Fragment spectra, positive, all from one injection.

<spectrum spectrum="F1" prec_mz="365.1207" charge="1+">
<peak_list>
  <peak mz="365.1200" intensity="1000" label="precursor"/>
  <peak mz="333.1467" intensity="88"/>
  <peak mz="259.1070" intensity="74"/>
  <peak mz="259.1337" intensity="64"/>
  <peak mz="273.1461" intensity="63"/>
  <peak mz="227.1066" intensity="57" label="C15H15O2+ (loss of CH7NaO6)"/>
  <peak mz="273.1102" intensity="57" label="C14H18NaO4+ (loss of C2H4O4)"/>
  <peak mz="347.1567" intensity="53"/>
  <peak mz="287.1314" intensity="51"/>
  <peak mz="241.1209" intensity="51"/>
  <peak mz="151.0750" intensity="47" label="C9H11O2+"/>
  <peak mz="269.1188" intensity="46"/>
  <peak mz="319.1617" intensity="46"/>
  <peak mz="187.1119" intensity="44" label="C13H15O+ (loss of C3H7NaO7)"/>
</peak_list>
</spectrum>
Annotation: Ion C16H22NaO8+, likely [M+Na]+ of C16H22O8; structure open. Class: Benzene and substituted derivatives. This ion alone may not settle the call. tR 457 s.

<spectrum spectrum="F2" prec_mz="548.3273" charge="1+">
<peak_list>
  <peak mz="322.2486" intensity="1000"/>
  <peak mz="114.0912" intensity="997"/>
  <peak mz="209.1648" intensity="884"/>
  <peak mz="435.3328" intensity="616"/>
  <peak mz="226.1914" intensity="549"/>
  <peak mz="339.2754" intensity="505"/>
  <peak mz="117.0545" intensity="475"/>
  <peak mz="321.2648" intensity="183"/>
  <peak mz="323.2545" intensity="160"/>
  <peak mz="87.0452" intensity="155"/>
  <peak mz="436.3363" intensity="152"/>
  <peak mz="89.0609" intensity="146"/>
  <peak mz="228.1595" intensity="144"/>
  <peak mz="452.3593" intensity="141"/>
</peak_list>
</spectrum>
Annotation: Tentative composition C23H50NO13+. tR 459 s.

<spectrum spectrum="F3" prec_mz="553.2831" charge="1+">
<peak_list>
  <peak mz="553.2832" intensity="1000" label="precursor"/>
  <peak mz="491.2456" intensity="7" label="C21H40NaO11+ (loss of C2H6O2)"/>
  <peak mz="509.2560" intensity="7" label="C21H42NaO12+ (loss of C2H4O)"/>
</peak_list>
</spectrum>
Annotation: Tentatively COC(=O)COCCOCCOCCOCCOCCOCCOCCOCCOCCOCCO (C23H46O13, [M+Na]+). This ion alone may not settle the call. tR 464 s.

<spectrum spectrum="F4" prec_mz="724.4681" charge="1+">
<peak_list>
  <peak mz="89.0595" intensity="1000" label="C4H9O2+"/>
  <peak mz="133.0858" intensity="566" label="C6H13O3+"/>
  <peak mz="87.0438" intensity="171" label="C4H7O2+"/>
  <peak mz="107.0706" intensity="97" label="C4H11O3+"/>
  <peak mz="103.0393" intensity="87" label="C4H7O3+"/>
  <peak mz="177.1134" intensity="55"/>
</peak_list>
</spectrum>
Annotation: Tentative composition C32H70NO16+. tR 467 s.
Structure candidates for C32H66O16 [M+NH4]+, most likely first: OCCOCCOCCOCCOCCOCCOCCOCCCCOCCOCCOCCOCCOCCOCCOCCO (in silico) (0.11); CCOCCOCCOCCOCCOCCOCCOCCOCCOCCOCCOCCOCCOCCOCCOCCO (0.04); not listed (0.85)

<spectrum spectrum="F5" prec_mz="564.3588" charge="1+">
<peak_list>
  <peak mz="87.0439" intensity="1000" label="C4H7O2+"/>
  <peak mz="89.0595" intensity="298" label="C4H9O2+ (*CCOCCO)"/>
  <peak mz="113.0596" intensity="239" label="C6H9O2+"/>
  <peak mz="133.0860" intensity="145" label="C6H13O3+ (*CCOCCOCCO)"/>
  <peak mz="131.0703" intensity="96" label="C6H11O3+"/>
  <peak mz="73.0283" intensity="60" label="C3H5O2+"/>
  <peak mz="95.0496" intensity="33"/>
  <peak mz="73.0649" intensity="31"/>
  <peak mz="107.0707" intensity="27"/>
  <peak mz="117.0916" intensity="27"/>
  <peak mz="59.0490" intensity="24"/>
  <peak mz="69.0335" intensity="23"/>
  <peak mz="117.0551" intensity="21"/>
  <peak mz="139.0760" intensity="21"/>
</peak_list>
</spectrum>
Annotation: [M+NH4]+ of C24H50O13, probably dodecaethylene glycol, OCCOCCOCCOCCOCCOCCOCCOCCOCCOCCOCCOCCO. tR 473 s.
Structure candidates for C24H50O13 [M+NH4]+, most likely first: dodecaethylene glycol, OCCOCCOCCOCCOCCOCCOCCOCCOCCOCCOCCOCCO (0.85); not listed (0.15)

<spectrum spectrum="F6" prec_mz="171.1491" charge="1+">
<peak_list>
  <peak mz="171.1492" intensity="1000" label="precursor"/>
  <peak mz="89.0708" intensity="399" label="C3H9N2O+ (loss of C6H10)"/>
  <peak mz="72.0442" intensity="179" label="C3H6NO+ (loss of C6H13N)"/>
  <peak mz="113.0232" intensity="139"/>
  <peak mz="83.0854" intensity="62" label="C6H11+ (loss of C3H8N2O)"/>
  <peak mz="143.0857" intensity="45"/>
  <peak mz="156.0936" intensity="35"/>
  <peak mz="85.0283" intensity="26"/>
  <peak mz="128.0622" intensity="17"/>
  <peak mz="129.0696" intensity="8"/>
  <peak mz="115.0539" intensity="7"/>
  <peak mz="55.0537" intensity="5"/>
</peak_list>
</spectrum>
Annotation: Tentatively 3-Cyclohexyl-1,1-dimethylurea, CN(C)C(=O)NC1CCCCC1 (C9H18N2O, [M+H]+). tR 479 s.
Structure candidates for C9H18N2O [M+H]+, most likely first: 3-Cyclohexyl-1,1-dimethylurea, CN(C)C(=O)NC1CCCCC1 (0.64); not listed (0.36)

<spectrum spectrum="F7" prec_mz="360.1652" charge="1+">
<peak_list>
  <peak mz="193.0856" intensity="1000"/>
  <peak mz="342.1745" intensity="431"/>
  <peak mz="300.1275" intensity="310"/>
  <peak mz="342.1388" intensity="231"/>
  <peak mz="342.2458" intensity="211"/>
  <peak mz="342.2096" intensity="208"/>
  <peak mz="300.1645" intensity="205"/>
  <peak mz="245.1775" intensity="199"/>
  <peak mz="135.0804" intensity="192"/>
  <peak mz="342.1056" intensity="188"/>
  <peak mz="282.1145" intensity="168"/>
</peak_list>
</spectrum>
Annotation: The ion is C16H26NO8+. This ion alone may not settle the call. tR 480 s.

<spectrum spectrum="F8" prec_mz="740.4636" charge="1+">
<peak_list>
  <peak mz="89.0595" intensity="1000" label="C4H9O2+ (*CCOCCO)"/>
  <peak mz="133.0858" intensity="482" label="C6H13O3+ (*CCOCCOCCO)"/>
  <peak mz="87.0438" intensity="177" label="C4H7O2+"/>
  <peak mz="107.0700" intensity="87" label="C4H11O3+ (*OCCOCCO)"/>
  <peak mz="177.1120" intensity="54" label="C8H17O4+ (*CCOCCOCCOCCO)"/>
  <peak mz="131.0699" intensity="42" label="C6H11O3+"/>
  <peak mz="90.0627" intensity="34"/>
  <peak mz="73.0646" intensity="29"/>
  <peak mz="117.0909" intensity="24"/>
  <peak mz="134.0892" intensity="22"/>
</peak_list>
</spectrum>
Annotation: [M+NH4]+ of C32H66O17, probably HO-PEG16-OH, OCCOCCOCCOCCOCCOCCOCCOCCOCCOCCOCCOCCOCCOCCOCCOCCO. tR 483 s.
Structure candidates for C32H66O17 [M+NH4]+, most likely first: HO-PEG16-OH, OCCOCCOCCOCCOCCOCCOCCOCCOCCOCCOCCOCCOCCOCCOCCOCCO (0.84); not listed (0.16)

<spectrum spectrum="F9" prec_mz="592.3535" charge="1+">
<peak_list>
  <peak mz="117.0545" intensity="1000" label="C5H9O3+"/>
  <peak mz="89.0595" intensity="318" label="C4H9O2+ (*CCOCCO)"/>
  <peak mz="133.0859" intensity="182" label="C6H13O3+ (*CCOCCOCCO)"/>
  <peak mz="59.0489" intensity="104" label="C3H7O+"/>
  <peak mz="166.1225" intensity="95" label="C10H16NO+"/>
  <peak mz="87.0438" intensity="54" label="C4H7O2+"/>
  <peak mz="140.1069" intensity="54"/>
  <peak mz="161.0808" intensity="41" label="C7H13O4+"/>
  <peak mz="107.0703" intensity="26"/>
  <peak mz="177.1116" intensity="24"/>
  <peak mz="103.0385" intensity="16"/>
  <peak mz="118.0576" intensity="15"/>
  <peak mz="131.0700" intensity="14"/>
  <peak mz="122.0711" intensity="11"/>
</peak_list>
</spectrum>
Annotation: [M+NH4]+ of C25H50O14, probably COC(=O)COCCOCCOCCOCCOCCOCCOCCOCCOCCOCCOCCO. tR 485 s.
Structure candidates for C25H50O14 [M+NH4]+, most likely first: COC(=O)COCCOCCOCCOCCOCCOCCOCCOCCOCCOCCOCCO (0.71); O=C(O)CCOCCOCCOCCOCCOCCOCCOCCOCCOCCOCCOCCO (0.03); not listed (0.26)

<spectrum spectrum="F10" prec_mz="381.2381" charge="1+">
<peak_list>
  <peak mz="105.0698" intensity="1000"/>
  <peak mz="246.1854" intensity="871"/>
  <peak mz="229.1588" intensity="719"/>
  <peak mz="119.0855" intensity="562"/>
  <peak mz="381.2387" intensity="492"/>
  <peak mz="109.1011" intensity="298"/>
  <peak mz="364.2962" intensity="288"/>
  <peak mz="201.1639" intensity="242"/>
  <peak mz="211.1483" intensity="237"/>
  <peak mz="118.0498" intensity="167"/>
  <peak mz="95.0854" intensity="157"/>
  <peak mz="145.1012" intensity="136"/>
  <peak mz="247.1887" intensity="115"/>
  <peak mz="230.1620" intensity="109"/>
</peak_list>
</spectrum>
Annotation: Tentative formulas, best first: C20H33N2O5+ (score 0.51, explains 80%). The first would be C20H32N2O5 as [M+H]+. Under C20H33N2O5+: main product ions: 246.1854 C16H24NO+, 229.1588 C16H21O+, 201.1639 C15H21+, 145.1012 C11H13+, 119.0855 C9H11+, 118.0498 C4H8NO3+, 109.1011 C8H13+, 105.0698 C8H9+, 95.0854 C7H11+. tR 486 s.

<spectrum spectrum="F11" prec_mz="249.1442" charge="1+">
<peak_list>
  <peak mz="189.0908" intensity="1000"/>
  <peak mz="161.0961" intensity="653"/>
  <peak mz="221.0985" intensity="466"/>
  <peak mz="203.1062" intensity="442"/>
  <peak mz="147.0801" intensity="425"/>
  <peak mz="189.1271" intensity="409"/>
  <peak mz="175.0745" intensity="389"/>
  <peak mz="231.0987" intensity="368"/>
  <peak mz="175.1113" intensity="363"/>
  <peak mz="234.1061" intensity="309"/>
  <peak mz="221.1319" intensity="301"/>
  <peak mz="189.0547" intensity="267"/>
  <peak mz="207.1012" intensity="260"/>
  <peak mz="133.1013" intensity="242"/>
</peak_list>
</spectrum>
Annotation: Tentative composition C10H21N2O5+. This scan alone may not settle the call. tR 489 s.

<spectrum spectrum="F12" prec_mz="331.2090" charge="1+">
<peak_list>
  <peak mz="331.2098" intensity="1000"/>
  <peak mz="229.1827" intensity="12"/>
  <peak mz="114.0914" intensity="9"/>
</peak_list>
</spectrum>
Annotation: The ion is C15H32NaO6+. This ion alone may not settle the call. tR 490 s.

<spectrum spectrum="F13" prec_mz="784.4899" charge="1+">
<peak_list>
  <peak mz="89.0595" intensity="1000" label="C4H9O2+ (*CCOCCO)"/>
  <peak mz="133.0859" intensity="474" label="C6H13O3+ (*CCOCCOCCO)"/>
  <peak mz="87.0439" intensity="220" label="C4H7O2+"/>
  <peak mz="107.0701" intensity="94" label="C4H11O3+ (*OCCOCCO)"/>
  <peak mz="177.1125" intensity="55" label="C8H17O4+ (*CCOCCOCCOCCO)"/>
</peak_list>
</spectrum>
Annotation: [M+NH4]+ of C34H70O18, probably HO-PEG17-OH, OCCOCCOCCOCCOCCOCCOCCOCCOCCOCCOCCOCCOCCOCCOCCOCCOCCO. tR 498 s.
Structure candidates for C34H70O18 [M+NH4]+, most likely first: HO-PEG17-OH, OCCOCCOCCOCCOCCOCCOCCOCCOCCOCCOCCOCCOCCOCCOCCOCCOCCO (0.87); not listed (0.13)

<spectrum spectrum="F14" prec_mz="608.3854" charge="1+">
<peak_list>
  <peak mz="87.0439" intensity="1000" label="C4H7O2+"/>
  <peak mz="89.0595" intensity="388" label="C4H9O2+ (*CCOCCO)"/>
  <peak mz="113.0595" intensity="301" label="C6H9O2+"/>
  <peak mz="133.0859" intensity="152" label="C6H13O3+ (*CCOCCOCCO)"/>
  <peak mz="131.0703" intensity="102" label="C6H11O3+"/>
  <peak mz="73.0282" intensity="55" label="C3H5O2+"/>
  <peak mz="95.0489" intensity="40" label="C6H7O+"/>
  <peak mz="117.0910" intensity="40" label="C6H13O2+"/>
  <peak mz="88.0472" intensity="34"/>
  <peak mz="73.0646" intensity="33"/>
  <peak mz="107.0701" intensity="32"/>
  <peak mz="69.0332" intensity="29"/>
  <peak mz="59.0488" intensity="23"/>
  <peak mz="101.0596" intensity="23"/>
</peak_list>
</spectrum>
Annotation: [M+NH4]+ of C26H54O14, probably HO-PEG13-OH, OCCOCCOCCOCCOCCOCCOCCOCCOCCOCCOCCOCCOCCO. tR 500 s.
Structure candidates for C26H54O14 [M+NH4]+, most likely first: HO-PEG13-OH, OCCOCCOCCOCCOCCOCCOCCOCCOCCOCCOCCOCCOCCO (0.78); not listed (0.22)

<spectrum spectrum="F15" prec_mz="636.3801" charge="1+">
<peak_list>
  <peak mz="117.0545" intensity="1000" label="C5H9O3+"/>
  <peak mz="89.0595" intensity="307" label="C4H9O2+ (*CCOCCO)"/>
  <peak mz="133.0859" intensity="148" label="C6H13O3+ (*CCOCCOCCO)"/>
  <peak mz="59.0490" intensity="89" label="C3H7O+"/>
  <peak mz="87.0439" intensity="87" label="C4H7O2+"/>
  <peak mz="161.0809" intensity="47" label="C7H13O4+"/>
  <peak mz="118.0577" intensity="42"/>
  <peak mz="107.0699" intensity="20"/>
  <peak mz="131.0705" intensity="17"/>
  <peak mz="177.1124" intensity="16"/>
  <peak mz="113.0597" intensity="14"/>
  <peak mz="73.0644" intensity="11"/>
  <peak mz="103.0389" intensity="10"/>
</peak_list>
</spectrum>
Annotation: [M+NH4]+ of C27H54O15, probably COC(=O)COCCOCCOCCOCCOCCOCCOCCOCCOCCOCCOCCOCCO. tR 502 s.
Structure candidates for C27H54O15 [M+NH4]+, most likely first: COC(=O)COCCOCCOCCOCCOCCOCCOCCOCCOCCOCCOCCOCCO (0.74); O=C(O)CCOCCOCCOCCOCCOCCOCCOCCOCCOCCOCCOCCOCCO (0.06); not listed (0.20)

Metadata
Source given for the study: environmental samples
Acquired on: Q Exactive
Preparation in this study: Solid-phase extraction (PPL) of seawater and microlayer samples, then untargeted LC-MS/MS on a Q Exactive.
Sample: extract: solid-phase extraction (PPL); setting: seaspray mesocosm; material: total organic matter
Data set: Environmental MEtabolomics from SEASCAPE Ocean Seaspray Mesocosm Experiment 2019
